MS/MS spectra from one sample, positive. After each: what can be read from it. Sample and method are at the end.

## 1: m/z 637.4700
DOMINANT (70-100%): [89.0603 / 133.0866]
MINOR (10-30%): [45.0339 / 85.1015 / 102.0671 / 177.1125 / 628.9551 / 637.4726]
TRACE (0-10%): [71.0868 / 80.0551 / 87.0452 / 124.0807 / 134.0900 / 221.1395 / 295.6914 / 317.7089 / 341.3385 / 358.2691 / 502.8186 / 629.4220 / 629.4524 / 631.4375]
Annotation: Low-mass fragments fit 133.0866 C6H13O3+, 89.0603 C4H9O2+, 87.0452 C4H7O2+, 85.1015 C6H13+, 45.0339 C2H5O+. Often a marker: 133.0866 (polyethylene glycol unit), 89.0603 (polyethylene glycol unit); isomers are possible. Tentative formulas, best first: C37H65O8+ 0.29. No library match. Eluted at 12.6 min.

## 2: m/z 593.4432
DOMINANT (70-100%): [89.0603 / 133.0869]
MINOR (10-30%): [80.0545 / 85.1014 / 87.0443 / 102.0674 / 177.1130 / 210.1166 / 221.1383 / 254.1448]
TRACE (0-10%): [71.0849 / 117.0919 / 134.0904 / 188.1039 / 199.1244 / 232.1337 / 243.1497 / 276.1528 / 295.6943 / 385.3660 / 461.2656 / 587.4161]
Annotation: Low-mass fragments fit 133.0869 C6H13O3+, 117.0919 C6H13O2+, 89.0603 C4H9O2+, 87.0443 C4H7O2+, 85.1014 C6H13+. Often a marker: 133.0869 (polyethylene glycol unit), 89.0603 (polyethylene glycol unit); isomers are possible. Formula: undetermined. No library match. Eluted at 12.6 min.

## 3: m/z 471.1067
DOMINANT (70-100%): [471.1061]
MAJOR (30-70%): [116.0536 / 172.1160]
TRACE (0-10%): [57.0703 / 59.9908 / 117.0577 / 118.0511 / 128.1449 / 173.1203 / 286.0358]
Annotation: Probably not a sample metabolite as such: aluminium adduct ion, AlC17H25O12Na+. Confidence 0.61. Eluted at 12.6 min.

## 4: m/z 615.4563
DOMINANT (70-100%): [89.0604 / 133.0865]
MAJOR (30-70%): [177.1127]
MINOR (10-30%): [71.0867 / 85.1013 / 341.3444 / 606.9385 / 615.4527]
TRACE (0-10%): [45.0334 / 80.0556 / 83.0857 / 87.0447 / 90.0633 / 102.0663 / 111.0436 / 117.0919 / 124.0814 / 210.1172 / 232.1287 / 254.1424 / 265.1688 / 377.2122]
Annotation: Low-mass fragments fit 133.0865 C6H13O3+, 117.0919 C6H13O2+, 102.0663 C3H8N3O+, 89.0604 C4H9O2+, 87.0447 C4H7O2+, 85.1013 C6H13+, 45.0334 C2H5O+. Often a marker: 133.0865 (polyethylene glycol unit), 89.0604 (polyethylene glycol unit); isomers are possible. Formula: undetermined. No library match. Eluted at 12.6 min.

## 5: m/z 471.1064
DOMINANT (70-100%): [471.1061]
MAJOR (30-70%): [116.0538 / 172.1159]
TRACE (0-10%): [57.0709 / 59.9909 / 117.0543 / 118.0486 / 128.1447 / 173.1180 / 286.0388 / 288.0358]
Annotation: Probably not a sample metabolite as such: aluminium adduct ion, AlC17H25O12Na+. Confidence 0.61. Eluted at 12.6 min.

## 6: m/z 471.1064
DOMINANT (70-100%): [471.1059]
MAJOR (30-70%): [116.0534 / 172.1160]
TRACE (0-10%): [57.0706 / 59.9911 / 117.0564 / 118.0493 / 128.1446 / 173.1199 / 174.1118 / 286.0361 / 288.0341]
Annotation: Probably not a sample metabolite as such: aluminium adduct ion, AlC17H25O12Na+. Confidence 0.61. Eluted at 12.6 min.

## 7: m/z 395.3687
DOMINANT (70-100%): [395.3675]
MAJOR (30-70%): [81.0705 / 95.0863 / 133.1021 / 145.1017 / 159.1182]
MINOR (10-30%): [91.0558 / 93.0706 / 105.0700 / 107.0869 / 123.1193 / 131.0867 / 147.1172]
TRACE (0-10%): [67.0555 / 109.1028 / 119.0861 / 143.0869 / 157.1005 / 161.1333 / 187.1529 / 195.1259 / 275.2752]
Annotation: Ion formula probably C29H47+. Likely class: Steroids and steroid derivatives. This scan alone may not settle the call. Confidence 0.86. Eluted at 12.8 min.
Peak formulas, by exact mass: 395.3675: C29H47+ precursor; 275.2752: C20H35+ (C9H12 lost); 161.1333: C12H17+; 159.1182: C12H15+; 147.1172: C11H15+; 145.1017: C11H13+; 143.0869: C11H11+; 133.1021: C10H13+; 131.0867: C10H11+; 119.0861: C9H11+; 107.0869: C8H11+; 105.0700: C8H9+; 95.0863: C7H11+; 93.0706: C7H9+; 81.0705: C6H9+; 67.0555: C5H7+
Structure candidates, most likely first: Ikshusterol, CCC(CCC(C)C1CCC2C3C(O)C=C4CC(O)CCC4(C)C3CCC12C)C(C)C as [M+H-2H2O]+, p=0.15; Stigmast-4-ene-3,6-diol, CCC(CCC(C)C1CCC2C3CC(O)C4=CC(O)CCC4(C)C3CCC12C)C(C)C as [M+H-2H2O]+, p=0.04; CCC(CCC(C)C1CCC2C3C=CC4=CC=CCC4(C)C3CCC12C)C(C)C as [M+H]+, p=0.03; other, p=0.78

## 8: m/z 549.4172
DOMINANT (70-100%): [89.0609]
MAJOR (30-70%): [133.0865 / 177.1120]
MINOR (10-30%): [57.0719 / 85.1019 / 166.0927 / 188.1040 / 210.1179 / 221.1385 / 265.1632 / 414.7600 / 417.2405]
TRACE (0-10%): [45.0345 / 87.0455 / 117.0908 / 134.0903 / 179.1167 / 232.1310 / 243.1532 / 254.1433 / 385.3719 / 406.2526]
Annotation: Low-mass fragments fit 133.0865 C6H13O3+, 89.0609 C4H9O2+, 85.1019 C6H13+. Often a marker: 133.0865 (polyethylene glycol unit), 89.0609 (polyethylene glycol unit); isomers are possible. Formula: undetermined. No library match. Eluted at 12.7 min.

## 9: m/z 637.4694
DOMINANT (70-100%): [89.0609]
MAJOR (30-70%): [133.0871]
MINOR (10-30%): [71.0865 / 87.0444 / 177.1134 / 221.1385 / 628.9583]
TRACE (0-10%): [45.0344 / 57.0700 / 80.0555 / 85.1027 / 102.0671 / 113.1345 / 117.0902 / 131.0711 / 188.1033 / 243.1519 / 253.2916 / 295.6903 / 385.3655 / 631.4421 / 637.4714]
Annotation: Low-mass fragments fit 133.0871 C6H13O3+, 87.0444 C4H7O2+, 71.0865 C5H11+, 45.0344 C2H5O+. Often a marker: 133.0871 (polyethylene glycol unit); isomers are possible. Formula: undetermined. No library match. Eluted at 12.6 min.

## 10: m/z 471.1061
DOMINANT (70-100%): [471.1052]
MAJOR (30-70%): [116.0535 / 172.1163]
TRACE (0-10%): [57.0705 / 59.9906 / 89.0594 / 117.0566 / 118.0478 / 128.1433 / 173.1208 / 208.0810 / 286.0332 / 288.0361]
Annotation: Probably not a sample metabolite as such: aluminium adduct ion, AlC17H25O12Na+. Confidence 0.61. Eluted at 12.7 min.

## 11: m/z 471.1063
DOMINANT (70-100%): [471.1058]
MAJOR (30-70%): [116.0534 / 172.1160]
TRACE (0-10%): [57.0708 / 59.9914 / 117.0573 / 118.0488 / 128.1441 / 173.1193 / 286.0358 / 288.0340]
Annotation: Probably not a sample metabolite as such: aluminium adduct ion, AlC17H25O12Na+. Confidence 0.61. Eluted at 12.6 min.

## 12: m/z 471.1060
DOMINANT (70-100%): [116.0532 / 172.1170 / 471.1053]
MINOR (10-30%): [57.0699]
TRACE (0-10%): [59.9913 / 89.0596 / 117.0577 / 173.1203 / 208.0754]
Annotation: Probably not a sample metabolite as such: aluminium adduct ion, AlC17H25O12Na+. Confidence 0.61. Eluted at 12.7 min.

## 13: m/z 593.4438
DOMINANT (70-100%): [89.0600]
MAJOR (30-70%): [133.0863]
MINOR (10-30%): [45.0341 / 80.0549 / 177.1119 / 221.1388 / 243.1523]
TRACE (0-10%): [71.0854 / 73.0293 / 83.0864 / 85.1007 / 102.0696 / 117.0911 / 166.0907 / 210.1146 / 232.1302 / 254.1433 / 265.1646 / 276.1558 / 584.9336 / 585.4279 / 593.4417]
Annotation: Low-mass fragments fit 89.0600 C4H9O2+, 83.0864 C6H11+, 73.0293 C3H5O2+, 71.0854 C5H11+, 45.0341 C2H5O+. Often a marker: 89.0600 (polyethylene glycol unit); isomers are possible. Formula: undetermined. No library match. Eluted at 12.7 min.

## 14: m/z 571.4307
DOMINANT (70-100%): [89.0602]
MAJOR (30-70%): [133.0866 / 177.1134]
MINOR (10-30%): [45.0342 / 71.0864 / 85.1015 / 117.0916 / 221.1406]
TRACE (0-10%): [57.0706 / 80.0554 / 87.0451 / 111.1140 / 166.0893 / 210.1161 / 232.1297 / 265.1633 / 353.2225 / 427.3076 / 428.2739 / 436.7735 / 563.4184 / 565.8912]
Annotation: Low-mass fragments fit 133.0866 C6H13O3+, 117.0916 C6H13O2+, 89.0602 C4H9O2+, 87.0451 C4H7O2+, 85.1015 C6H13+, 71.0864 C5H11+, 57.0706 C4H9+, 45.0342 C2H5O+. Often a marker: 133.0866 (polyethylene glycol unit), 89.0602 (polyethylene glycol unit); isomers are possible. Formula: undetermined. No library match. Eluted at 12.7 min.

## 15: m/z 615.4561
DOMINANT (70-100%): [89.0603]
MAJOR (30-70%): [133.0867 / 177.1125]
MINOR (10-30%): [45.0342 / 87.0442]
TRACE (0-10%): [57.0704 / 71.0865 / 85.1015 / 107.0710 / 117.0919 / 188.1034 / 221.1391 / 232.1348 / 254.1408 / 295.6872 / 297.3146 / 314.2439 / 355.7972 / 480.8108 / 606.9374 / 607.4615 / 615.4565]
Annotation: Low-mass fragments fit 133.0867 C6H13O3+, 117.0919 C6H13O2+, 107.0710 C4H11O3+, 89.0603 C4H9O2+, 87.0442 C4H7O2+, 85.1015 C6H13+, 71.0865 C5H11+, 57.0704 C4H9+, 45.0342 C2H5O+. Often a marker: 133.0867 (polyethylene glycol unit), 89.0603 (polyethylene glycol unit); isomers are possible. Formula: undetermined. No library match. Eluted at 12.6 min.

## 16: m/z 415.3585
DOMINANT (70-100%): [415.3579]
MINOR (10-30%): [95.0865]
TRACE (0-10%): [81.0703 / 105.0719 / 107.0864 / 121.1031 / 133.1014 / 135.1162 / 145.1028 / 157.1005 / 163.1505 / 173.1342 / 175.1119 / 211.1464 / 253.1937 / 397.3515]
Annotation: C28H47O2+; most likely C28H46O2 as [M+H]+. No structure assigned. Likely class: Steroids and steroid derivatives. Confidence 0.78. Eluted at 12.6 min.
Peak formulas, by exact mass: 415.3579: C28H47O2+ precursor; 175.1119: C12H15O+; 173.1342: C13H17+; 145.1028: C11H13+; 133.1014: C10H13+; 107.0864: C8H11+; 95.0865: C7H11+; 81.0703: C6H9+
Structure candidates for C28H46O2 [M+H]+, most likely first: Cholesterol Formate, CC(C)CCCC(C)C1CCC2C3CC=C4CC(OC=O)CCC4(C)C3CCC12C, p=0.28; C=C1C(=CC=C2CCCC3(C)C2CCC3C(C)CCC(C)C(C)C)CC(O)CC1O, p=0.10; CC(C)C(C)C=CC(C)C1CCC2C3CC=C4CC(O)CCC4(C)C3CC(O)C12C, p=0.07; CC(COC1(C(C)C)CC1)C1CCC2C3CC=C4CC(O)CCC4(C)C3CCC12C, p=0.05; CC(C)CCCC(C)C1CCC2C3CC=C4CC(O)CC(C=O)C4(C)C3CCC12C, p=0.04; other, p=0.46

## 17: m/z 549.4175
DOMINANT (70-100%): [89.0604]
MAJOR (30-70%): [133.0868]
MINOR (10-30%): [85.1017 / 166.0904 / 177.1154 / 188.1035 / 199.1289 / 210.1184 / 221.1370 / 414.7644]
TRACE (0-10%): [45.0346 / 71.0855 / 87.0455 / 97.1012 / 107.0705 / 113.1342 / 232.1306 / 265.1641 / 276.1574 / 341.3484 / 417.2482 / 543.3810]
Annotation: Low-mass fragments fit 133.0868 C6H13O3+, 107.0705 C4H11O3+, 97.1012 C7H13+, 89.0604 C4H9O2+, 85.1017 C6H13+, 71.0855 C5H11+. Often a marker: 133.0868 (polyethylene glycol unit), 89.0604 (polyethylene glycol unit); isomers are possible. Formula: undetermined. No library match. Eluted at 12.7 min.

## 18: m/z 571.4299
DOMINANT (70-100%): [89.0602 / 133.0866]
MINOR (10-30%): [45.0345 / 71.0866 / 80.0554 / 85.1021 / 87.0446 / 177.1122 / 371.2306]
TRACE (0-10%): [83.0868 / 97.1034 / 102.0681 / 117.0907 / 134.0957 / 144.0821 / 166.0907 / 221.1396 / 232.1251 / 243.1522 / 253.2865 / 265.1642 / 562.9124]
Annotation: Low-mass fragments fit 144.0821 C10H10N+, 133.0866 C6H13O3+, 89.0602 C4H9O2+, 87.0446 C4H7O2+, 85.1021 C6H13+, 71.0866 C5H11+, 45.0345 C2H5O+. Often a marker: 133.0866 (polyethylene glycol unit), 89.0602 (polyethylene glycol unit); isomers are possible. Formula: undetermined. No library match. Eluted at 12.7 min.

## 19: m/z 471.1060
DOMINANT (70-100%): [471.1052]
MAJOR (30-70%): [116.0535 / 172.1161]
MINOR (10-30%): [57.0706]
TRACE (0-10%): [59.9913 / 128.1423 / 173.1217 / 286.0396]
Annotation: Probably not a sample metabolite as such: aluminium adduct ion, AlC17H25O12Na+. Confidence 0.61. Eluted at 12.6 min.

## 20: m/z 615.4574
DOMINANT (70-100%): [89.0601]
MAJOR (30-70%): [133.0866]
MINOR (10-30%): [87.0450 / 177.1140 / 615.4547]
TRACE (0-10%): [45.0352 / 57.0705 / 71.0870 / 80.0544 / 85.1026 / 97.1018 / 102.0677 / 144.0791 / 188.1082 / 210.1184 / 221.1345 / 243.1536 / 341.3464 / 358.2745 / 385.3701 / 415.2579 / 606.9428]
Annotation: Low-mass fragments fit 133.0866 C6H13O3+, 89.0601 C4H9O2+, 87.0450 C4H7O2+. Often a marker: 133.0866 (polyethylene glycol unit), 89.0601 (polyethylene glycol unit); isomers are possible. Formula: undetermined. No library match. Eluted at 12.7 min.

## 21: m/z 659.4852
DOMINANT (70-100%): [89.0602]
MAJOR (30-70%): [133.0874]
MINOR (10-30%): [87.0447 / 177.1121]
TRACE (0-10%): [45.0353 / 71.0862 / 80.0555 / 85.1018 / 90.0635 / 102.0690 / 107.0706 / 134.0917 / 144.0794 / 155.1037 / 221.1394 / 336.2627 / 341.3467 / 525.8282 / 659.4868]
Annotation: Low-mass fragments fit 89.0602 C4H9O2+, 87.0447 C4H7O2+, 85.1018 C6H13+, 71.0862 C5H11+. Often a marker: 89.0602 (polyethylene glycol unit); isomers are possible. Formula: undetermined. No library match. Eluted at 12.6 min.

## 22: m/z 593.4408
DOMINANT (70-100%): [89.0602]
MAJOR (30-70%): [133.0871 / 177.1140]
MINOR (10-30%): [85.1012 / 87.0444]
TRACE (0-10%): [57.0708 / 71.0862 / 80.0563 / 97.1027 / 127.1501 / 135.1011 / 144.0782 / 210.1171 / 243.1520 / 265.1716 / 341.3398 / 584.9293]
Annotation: Low-mass fragments fit 133.0871 C6H13O3+, 89.0602 C4H9O2+, 87.0444 C4H7O2+, 85.1012 C6H13+, 71.0862 C5H11+, 57.0708 C4H9+. Often a marker: 133.0871 (polyethylene glycol unit), 89.0602 (polyethylene glycol unit); isomers are possible. Formula: undetermined. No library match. Eluted at 12.7 min.

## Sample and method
Sample origin: Streptomyces sp. BRA-346
Instrument: ESI-qQTOF Impact II
Dose: 50 uM
Treatment: sodium butyrate
Extract: ethyl acetate crude extract
Method: positive mode UPLC-MS/MS
Title: Streptomyces sp. BRA-346 ChemicalElicitation Sup
